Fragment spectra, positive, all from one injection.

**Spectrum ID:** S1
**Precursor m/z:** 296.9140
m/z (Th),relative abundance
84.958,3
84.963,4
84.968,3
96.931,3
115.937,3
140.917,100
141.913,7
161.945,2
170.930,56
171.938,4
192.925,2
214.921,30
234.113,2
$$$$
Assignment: Reads as inorganic or metal-containing ion. Estimated probability 0.80. It comes off at 0.3 min.

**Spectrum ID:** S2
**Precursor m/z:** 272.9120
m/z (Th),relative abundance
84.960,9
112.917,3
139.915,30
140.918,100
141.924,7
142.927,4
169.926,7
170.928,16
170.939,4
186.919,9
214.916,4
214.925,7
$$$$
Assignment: Reads as inorganic or metal-containing ion. Estimated probability 0.80. It comes off at 0.3 min.

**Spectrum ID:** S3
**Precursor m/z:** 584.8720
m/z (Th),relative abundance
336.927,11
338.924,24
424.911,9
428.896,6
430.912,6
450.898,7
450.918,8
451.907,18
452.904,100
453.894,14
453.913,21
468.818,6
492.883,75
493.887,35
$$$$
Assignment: Reads as inorganic or metal-containing ion. Estimated probability 0.80. It comes off at 0.4 min.

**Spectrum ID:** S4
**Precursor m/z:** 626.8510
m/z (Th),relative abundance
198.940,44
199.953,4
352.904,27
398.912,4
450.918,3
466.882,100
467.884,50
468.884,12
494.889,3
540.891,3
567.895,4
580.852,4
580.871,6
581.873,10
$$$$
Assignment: Reads as inorganic or metal-containing ion. A better scan would help confirm this. Estimated probability 0.78. It comes off at 0.4 min.

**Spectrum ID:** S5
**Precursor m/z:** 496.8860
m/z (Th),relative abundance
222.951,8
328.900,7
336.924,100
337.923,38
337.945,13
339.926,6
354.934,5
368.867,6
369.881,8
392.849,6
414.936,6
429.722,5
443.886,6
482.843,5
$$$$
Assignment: Reads as inorganic or metal-containing ion. Estimated probability 0.65. It comes off at 0.4 min.

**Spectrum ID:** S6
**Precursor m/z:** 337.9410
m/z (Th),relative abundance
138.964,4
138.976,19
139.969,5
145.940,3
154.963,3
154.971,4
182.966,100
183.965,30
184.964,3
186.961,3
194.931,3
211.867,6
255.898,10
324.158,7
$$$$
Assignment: Reads as inorganic or metal-containing ion. Estimated probability 0.65. It comes off at 0.4 min.

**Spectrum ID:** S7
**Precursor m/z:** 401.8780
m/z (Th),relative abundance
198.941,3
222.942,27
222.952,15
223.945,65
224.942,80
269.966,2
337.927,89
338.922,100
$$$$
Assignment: Reads as inorganic or metal-containing ion. Estimated probability 0.80. It comes off at 0.4 min.

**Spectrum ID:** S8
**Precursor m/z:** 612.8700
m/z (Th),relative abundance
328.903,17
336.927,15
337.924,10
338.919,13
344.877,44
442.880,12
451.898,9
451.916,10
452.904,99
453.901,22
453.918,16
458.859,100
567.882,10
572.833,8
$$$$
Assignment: Reads as inorganic or metal-containing ion. Estimated probability 0.65. It comes off at 0.4 min.

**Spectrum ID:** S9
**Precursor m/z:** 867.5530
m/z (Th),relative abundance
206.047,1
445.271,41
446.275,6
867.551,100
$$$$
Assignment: Best ion formula, uncertain: C40H84N4NaO10S2+. This ion alone may not settle the call. Estimated probability 0.69. It comes off at 7.1 min.

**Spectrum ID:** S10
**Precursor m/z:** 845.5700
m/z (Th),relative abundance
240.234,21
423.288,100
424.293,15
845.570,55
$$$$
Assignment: Best ion formula, uncertain: C40H85N4O10S2+. Estimated probability 0.71. It comes off at 7.1 min.
Peak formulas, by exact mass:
- 845.570: C40H85N4O10S2+ precursor
- 240.234: C15H30NO+

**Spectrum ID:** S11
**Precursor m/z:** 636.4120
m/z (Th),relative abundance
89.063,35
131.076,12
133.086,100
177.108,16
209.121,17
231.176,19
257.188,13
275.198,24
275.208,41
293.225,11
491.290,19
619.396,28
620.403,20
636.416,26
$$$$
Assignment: Best ion formula, uncertain: C28H62NO14+. This spectrum alone may not be enough to confirm it. Estimated probability 0.52. It comes off at 7.6 min.
Peak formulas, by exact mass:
- 636.416: C28H62NO14+ precursor
- 293.225: C22H29+
- 275.198: C18H27O2+
- 257.188: C18H25O+
- 231.176: C16H23O+
- 133.086: C6H13O3+

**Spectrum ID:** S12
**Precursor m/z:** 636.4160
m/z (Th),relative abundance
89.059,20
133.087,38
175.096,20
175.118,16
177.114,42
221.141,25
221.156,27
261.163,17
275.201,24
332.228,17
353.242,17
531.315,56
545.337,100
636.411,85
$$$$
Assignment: Best ion formula, uncertain: C28H62NO14+. This spectrum alone may not be enough to confirm it. Estimated probability 0.53. It comes off at 7.9 min.
Peak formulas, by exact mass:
- 636.411: C28H62NO14+ precursor
- 275.201: C18H27O2+
- 261.163: C20H21+
- 221.156: C14H21O2+
- 177.114: C8H17O4+
- 175.096: C8H15O4+
- 133.087: C6H13O3+
- 89.059: C4H9O2+

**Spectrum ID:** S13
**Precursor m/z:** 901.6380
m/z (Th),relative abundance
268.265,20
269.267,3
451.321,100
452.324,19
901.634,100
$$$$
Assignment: Best ion formula, uncertain: C44H93N4O10S2+. Estimated probability 0.71. It comes off at 8.1 min.
Peak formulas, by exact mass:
- 901.634: C44H93N4O10S2+ precursor
- 268.265: C17H34NO+

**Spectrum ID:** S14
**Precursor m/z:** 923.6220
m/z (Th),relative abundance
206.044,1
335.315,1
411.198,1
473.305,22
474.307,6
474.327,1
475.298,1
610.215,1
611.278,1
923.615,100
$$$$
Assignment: Best ion formula, uncertain: C44H92N4NaO10S2+. This ion alone may not settle the call. Estimated probability 0.63. It comes off at 8.1 min.

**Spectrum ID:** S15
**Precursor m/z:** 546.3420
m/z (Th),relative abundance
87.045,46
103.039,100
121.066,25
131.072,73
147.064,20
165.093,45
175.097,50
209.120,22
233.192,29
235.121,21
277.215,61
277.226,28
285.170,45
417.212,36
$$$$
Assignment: Best ion formula, uncertain: C31H48NO7+. Estimated probability 0.72. It comes off at 9.6 min.
Peak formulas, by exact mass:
- 285.170: C15H25O5+
- 277.215: C18H29O2+
- 175.097: C8H15O4+
- 165.093: C10H13O2+
- 147.064: C6H11O4+
- 131.072: C6H11O3+
- 121.066: C8H9O+
- 103.039: C4H7O3+
- 87.045: C4H7O2+

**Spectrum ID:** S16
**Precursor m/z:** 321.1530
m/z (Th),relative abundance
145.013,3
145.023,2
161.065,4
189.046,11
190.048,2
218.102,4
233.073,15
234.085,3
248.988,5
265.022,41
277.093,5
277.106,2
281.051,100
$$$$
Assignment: Reads as siloxane background ion. Estimated probability 0.95. It comes off at 9.7 min.

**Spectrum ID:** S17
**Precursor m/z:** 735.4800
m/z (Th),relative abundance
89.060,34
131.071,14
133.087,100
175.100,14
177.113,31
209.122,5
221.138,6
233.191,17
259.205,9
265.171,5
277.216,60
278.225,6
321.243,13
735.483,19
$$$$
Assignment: Tentatively CCCCCCCCc1ccc(OCCOCCOCCOCCOCCOCCOCCOCCOCCOCCOCCOCCO)cc1 or a related isomer (C38H70O13, [M+H]+). Estimated probability 0.51. It comes off at 9.7 min.
Peak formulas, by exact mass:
- 735.483: C38H71O13+ precursor
- 321.243: C20H33O3+
- 277.216: C18H29O2+
- 259.205: C18H27O+
- 233.191: C16H25O+
- 221.138: C10H21O5+
- 177.113: C8H17O4+
- 133.087: C6H13O3+
- 131.071: C6H11O3+
- 89.060: C4H9O2+
Ranked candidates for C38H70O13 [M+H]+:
- CC(C)(C)CC(C)(C)c1ccc(OCCOCCOCCOCCOCCOCCOCCOCCOCCOCCOCCOCCO)cc1 (0.30)
- CCCCCCCCc1ccc(OCCOCCOCCOCCOCCOCCOCCOCCOCCOCCOCCOCCO)cc1 (0.16)
- something else (0.54)

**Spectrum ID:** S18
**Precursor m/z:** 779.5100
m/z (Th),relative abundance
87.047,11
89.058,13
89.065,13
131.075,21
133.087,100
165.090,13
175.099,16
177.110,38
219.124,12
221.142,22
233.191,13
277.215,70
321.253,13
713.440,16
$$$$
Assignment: Best ion formula, uncertain: C40H75O14+. This ion alone may not settle the call. Estimated probability 0.54. It comes off at 9.8 min.
Peak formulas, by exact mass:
- 713.440: C38H65O12+
- 277.215: C18H29O2+
- 233.191: C16H25O+
- 219.124: C10H19O5+
- 165.090: C10H13O2+
- 133.087: C6H13O3+
- 89.058: C4H9O2+

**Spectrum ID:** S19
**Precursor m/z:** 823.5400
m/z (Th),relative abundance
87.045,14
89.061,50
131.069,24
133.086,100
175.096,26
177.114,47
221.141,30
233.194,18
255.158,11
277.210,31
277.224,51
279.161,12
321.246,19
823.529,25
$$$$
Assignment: Best ion formula, uncertain: C42H79O15+. This ion alone may not settle the call. Estimated probability 0.75. It comes off at 9.8 min.
Peak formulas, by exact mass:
- 321.246: C20H33O3+
- 279.161: C16H23O4+
- 255.158: C14H23O4+
- 221.141: C10H21O5+
- 175.096: C8H15O4+
- 133.086: C6H13O3+
- 131.069: C6H11O3+
- 87.045: C4H7O2+

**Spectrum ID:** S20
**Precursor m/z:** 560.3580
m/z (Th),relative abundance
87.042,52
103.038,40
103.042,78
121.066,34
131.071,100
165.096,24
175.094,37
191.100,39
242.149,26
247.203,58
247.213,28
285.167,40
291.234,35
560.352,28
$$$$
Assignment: Best ion formula, uncertain: C32H50NO7+. A better scan would help confirm this. Estimated probability 0.80. It comes off at 10.1 min.
Peak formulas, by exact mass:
- 560.352: C32H50NO7+ precursor
- 291.234: C19H31O2+
- 285.167: C15H25O5+
- 131.071: C6H11O3+
- 121.066: C8H9O+
- 103.038: C4H7O3+

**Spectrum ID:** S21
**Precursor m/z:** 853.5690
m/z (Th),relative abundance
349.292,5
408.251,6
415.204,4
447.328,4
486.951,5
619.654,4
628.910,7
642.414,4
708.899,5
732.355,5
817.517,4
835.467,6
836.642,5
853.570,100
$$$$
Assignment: Best ion formula, uncertain: C46H82N2O10P+. It comes off at 12.8 min.

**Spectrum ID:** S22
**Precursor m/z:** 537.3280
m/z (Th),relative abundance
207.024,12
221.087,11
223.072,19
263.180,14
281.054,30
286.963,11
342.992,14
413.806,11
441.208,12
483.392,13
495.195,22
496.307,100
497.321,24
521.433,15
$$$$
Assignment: Reads as siloxane background ion. A better scan would help confirm this. Estimated probability 0.93. It comes off at 13.0 min.

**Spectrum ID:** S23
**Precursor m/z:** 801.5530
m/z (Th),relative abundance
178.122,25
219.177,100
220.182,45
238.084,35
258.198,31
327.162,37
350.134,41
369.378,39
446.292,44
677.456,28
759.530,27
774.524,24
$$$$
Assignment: Best ion formula, uncertain: C48H73N4O6+. Estimated probability 0.32. It comes off at 13.6 min.
Peak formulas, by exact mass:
- 759.530: C47H71N2O6+
- 446.292: C26H40NO5+
- 350.134: C16H20N3O6+
- 178.122: C11H16NO+

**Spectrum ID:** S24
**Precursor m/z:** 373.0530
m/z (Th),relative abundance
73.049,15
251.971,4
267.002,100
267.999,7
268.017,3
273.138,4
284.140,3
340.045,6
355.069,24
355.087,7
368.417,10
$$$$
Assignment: Reads as siloxane background ion. Estimated probability 0.95. It comes off at 15.8 min.

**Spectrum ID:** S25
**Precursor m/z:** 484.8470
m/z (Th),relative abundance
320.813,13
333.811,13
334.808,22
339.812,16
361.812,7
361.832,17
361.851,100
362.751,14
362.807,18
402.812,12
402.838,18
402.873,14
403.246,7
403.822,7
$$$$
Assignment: Reads as inorganic or metal-containing ion. Estimated probability 0.65. It comes off at 16.6 min.

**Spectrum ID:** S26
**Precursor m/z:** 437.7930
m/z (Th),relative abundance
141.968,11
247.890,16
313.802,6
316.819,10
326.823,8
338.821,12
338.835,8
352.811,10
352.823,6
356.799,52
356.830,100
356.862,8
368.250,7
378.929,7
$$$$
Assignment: Reads as inorganic or metal-containing ion. Estimated probability 0.65. It comes off at 16.6 min.

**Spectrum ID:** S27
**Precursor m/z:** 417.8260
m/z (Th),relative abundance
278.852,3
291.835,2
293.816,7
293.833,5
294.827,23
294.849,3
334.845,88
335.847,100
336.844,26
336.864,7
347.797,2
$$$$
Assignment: Reads as inorganic or metal-containing ion. Estimated probability 0.80. It comes off at 16.6 min.

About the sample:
Source given for the study: cover crops
Preparation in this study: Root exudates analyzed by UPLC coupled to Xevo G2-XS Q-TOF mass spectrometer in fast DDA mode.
Material: root exudate
Study: CoverCrop RootExudates LCMS/MS DDA
Repository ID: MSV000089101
